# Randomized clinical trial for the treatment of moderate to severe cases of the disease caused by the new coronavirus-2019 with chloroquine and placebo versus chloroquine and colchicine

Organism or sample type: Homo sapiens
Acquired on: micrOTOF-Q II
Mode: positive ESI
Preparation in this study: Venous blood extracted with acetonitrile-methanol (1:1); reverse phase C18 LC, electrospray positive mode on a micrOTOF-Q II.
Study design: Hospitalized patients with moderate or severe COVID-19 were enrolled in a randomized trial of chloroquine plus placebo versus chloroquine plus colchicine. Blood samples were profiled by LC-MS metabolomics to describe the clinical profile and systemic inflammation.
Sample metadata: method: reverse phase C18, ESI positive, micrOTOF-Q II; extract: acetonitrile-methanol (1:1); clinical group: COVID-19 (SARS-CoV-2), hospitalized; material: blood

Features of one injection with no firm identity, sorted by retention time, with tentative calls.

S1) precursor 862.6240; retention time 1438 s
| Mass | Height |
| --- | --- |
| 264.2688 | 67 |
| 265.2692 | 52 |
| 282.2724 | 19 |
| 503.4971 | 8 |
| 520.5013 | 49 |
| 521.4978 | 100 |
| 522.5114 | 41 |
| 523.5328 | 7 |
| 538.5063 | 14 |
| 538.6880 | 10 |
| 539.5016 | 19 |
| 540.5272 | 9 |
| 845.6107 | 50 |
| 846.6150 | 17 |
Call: Composition C46H88NO13+; not identified further.

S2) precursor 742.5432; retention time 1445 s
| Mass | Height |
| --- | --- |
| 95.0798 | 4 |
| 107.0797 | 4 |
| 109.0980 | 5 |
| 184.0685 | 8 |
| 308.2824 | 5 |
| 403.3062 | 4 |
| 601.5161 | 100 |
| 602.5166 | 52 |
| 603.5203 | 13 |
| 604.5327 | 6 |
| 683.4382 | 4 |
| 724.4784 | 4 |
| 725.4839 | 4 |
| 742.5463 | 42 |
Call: Ion formula probably C41H77NO8P+. A better scan would help confirm this. (p = 0.51).
Fragment ions: 601.5161: C39H69O4+

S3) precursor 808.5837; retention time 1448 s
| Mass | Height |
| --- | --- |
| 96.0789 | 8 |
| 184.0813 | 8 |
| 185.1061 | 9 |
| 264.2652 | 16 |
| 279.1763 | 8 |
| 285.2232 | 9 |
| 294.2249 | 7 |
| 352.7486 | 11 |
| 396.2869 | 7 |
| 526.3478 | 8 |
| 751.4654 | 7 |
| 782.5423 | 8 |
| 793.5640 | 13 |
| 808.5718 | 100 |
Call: Tentatively the lipid PC 36:2 (C44H84NO8P, [M+Na]+). This ion alone may not settle the call. (p = 0.63).
Fragment ions: 808.5718: precursor | 526.3478: C25H53NO8P+ | 294.2249: C14H32NO5+ | 285.2232: C20H29O+ | 279.1763: C20H23O+

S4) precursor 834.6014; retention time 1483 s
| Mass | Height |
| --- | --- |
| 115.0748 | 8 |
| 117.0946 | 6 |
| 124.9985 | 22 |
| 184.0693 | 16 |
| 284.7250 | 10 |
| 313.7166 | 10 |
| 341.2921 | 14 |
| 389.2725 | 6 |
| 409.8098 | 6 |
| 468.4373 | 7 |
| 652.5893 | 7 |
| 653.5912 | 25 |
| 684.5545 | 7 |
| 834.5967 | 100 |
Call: Tentatively the lipid PC 40:6 (C48H84NO8P, [M+H]+). (p = 0.57).
Fragment ions: 834.5967: precursor | 468.4373: C29H58NO3+ | 124.9985: C2H6O4P+ | 115.0748: C6H11O2+

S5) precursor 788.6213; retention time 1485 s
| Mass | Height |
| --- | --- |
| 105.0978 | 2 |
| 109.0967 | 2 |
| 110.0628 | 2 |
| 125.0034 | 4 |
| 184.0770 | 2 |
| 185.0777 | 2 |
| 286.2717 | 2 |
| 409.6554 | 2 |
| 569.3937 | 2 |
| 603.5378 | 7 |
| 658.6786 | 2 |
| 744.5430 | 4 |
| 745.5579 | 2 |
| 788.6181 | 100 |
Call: Ion formula probably C44H87NO8P+. A better scan would help confirm this.

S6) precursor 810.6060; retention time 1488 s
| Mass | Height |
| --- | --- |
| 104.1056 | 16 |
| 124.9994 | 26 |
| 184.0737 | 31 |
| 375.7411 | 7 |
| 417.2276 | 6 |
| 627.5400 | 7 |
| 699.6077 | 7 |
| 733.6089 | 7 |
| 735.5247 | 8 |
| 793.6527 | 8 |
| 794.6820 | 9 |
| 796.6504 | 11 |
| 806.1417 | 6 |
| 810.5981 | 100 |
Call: Ion formula probably C46H85NO8P+. A better scan would help confirm this.

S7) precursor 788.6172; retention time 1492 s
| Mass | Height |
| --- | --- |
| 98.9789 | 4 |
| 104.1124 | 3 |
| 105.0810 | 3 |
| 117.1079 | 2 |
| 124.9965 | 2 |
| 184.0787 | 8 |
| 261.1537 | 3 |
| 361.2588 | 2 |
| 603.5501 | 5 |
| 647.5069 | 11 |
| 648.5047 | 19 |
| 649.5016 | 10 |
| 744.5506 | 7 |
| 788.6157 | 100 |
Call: Tentatively the lipid PC 36:1 (C44H86NO8P, [M+H]+). A better scan would help confirm this. (p = 0.69).
Fragment ions: 788.6157: precursor | 744.5506: C41H79NO8P+ loss of C3H8

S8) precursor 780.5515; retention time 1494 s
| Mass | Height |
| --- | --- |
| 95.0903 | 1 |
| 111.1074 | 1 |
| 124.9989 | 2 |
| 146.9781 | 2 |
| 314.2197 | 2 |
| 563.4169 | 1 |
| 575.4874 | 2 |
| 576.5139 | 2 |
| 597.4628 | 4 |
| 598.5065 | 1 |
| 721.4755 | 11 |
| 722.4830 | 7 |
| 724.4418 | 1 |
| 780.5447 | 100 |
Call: Tentatively the lipid PC O-34:3;O (C42H80NO8P, [M+Na]+). (p = 0.52).
Fragment ions: 780.5447: precursor | 721.4755: C39H71NaO8P+ loss of C3H9N

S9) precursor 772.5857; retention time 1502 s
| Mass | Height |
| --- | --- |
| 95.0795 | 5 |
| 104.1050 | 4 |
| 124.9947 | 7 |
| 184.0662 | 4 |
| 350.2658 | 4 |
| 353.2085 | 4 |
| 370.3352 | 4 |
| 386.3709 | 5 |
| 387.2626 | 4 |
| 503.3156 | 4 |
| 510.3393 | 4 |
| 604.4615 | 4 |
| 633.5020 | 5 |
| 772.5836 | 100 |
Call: Ion formula probably C43H83NO8P+. A better scan would help confirm this.

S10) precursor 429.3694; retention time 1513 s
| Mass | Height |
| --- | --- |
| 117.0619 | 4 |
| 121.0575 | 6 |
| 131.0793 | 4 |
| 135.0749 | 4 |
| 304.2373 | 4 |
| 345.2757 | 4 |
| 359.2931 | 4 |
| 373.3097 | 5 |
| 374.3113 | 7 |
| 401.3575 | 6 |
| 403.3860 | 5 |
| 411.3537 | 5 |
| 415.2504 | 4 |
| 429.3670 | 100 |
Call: Losses from the precursor: C4H8 to 373.3097. No confident formula. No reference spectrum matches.

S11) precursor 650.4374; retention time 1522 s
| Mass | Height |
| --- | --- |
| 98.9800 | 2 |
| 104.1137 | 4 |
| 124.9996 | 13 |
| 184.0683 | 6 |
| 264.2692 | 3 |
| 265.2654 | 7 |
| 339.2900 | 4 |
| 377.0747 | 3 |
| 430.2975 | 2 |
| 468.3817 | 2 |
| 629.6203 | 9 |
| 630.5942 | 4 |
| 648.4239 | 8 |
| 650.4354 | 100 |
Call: Ion formula probably C33H65NO9P+.

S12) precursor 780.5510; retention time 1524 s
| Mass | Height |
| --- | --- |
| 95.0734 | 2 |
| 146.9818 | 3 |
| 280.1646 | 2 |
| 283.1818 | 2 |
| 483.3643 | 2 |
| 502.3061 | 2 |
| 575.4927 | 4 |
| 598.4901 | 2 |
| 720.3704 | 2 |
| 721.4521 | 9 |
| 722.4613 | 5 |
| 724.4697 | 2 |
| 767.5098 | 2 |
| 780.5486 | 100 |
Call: Ion formula probably C42H80NNaO8P+. A better scan would help confirm this.

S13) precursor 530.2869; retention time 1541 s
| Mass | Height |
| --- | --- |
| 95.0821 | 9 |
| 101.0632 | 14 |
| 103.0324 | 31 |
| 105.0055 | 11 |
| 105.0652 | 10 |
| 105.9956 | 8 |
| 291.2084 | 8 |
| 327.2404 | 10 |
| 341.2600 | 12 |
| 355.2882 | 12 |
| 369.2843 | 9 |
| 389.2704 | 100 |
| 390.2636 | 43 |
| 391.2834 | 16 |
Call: Ion formula probably C26H45NO8P+. (p = 0.57).
Fragment ions: 391.2834: C24H39O4+ | 390.2636: C23H36NO4+ | 389.2704: C24H37O4+

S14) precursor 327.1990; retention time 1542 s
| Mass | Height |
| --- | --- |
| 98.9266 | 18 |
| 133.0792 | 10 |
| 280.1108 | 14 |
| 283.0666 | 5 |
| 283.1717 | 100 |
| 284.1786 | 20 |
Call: Ion formula probably C14H31O8+. This ion alone may not settle the call. (p = 0.71).
Fragment ions: 283.1717: C12H27O7+ loss of C2H4O

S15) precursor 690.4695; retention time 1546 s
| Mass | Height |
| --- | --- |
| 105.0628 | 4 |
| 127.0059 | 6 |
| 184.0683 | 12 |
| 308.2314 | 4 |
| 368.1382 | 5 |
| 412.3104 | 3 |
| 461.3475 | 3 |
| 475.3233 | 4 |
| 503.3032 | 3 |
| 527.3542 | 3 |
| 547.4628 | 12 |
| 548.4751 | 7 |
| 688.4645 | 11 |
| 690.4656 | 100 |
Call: Ion formula probably C36H69NO9P+.

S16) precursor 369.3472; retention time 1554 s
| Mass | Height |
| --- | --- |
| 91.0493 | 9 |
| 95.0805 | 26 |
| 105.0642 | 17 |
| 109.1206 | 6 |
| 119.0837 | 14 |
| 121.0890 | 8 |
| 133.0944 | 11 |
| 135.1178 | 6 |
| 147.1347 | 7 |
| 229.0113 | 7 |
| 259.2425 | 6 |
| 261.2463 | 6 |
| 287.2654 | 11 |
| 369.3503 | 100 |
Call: Low-mass fragments fit 135.1178 C10H15+, 105.0642 C3H9N2O2+. No confident formula. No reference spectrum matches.

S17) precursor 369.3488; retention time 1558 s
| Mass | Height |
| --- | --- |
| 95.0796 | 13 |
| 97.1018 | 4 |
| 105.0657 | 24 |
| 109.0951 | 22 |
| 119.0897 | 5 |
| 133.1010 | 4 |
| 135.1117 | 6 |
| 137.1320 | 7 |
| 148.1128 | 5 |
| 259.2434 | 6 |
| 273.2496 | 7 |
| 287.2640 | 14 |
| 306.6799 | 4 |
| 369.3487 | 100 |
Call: Low-mass fragments fit 133.1010 C10H13+, 97.1018 C7H13+. No confident formula. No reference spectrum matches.

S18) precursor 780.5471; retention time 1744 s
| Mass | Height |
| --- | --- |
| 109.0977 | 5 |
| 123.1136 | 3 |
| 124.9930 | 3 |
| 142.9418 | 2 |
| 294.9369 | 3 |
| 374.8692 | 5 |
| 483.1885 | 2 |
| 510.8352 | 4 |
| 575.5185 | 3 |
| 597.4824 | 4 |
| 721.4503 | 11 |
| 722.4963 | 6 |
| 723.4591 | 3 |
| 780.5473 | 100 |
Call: Ion formula probably C42H80NNaO8P+. This ion alone may not settle the call.

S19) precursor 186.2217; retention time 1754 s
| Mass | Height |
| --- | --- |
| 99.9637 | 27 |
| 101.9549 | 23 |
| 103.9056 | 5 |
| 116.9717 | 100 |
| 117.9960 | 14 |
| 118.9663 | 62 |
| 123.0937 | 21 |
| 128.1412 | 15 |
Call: Ion formula probably C12H28N+. Much of the strong signal is not assigned to this ion.
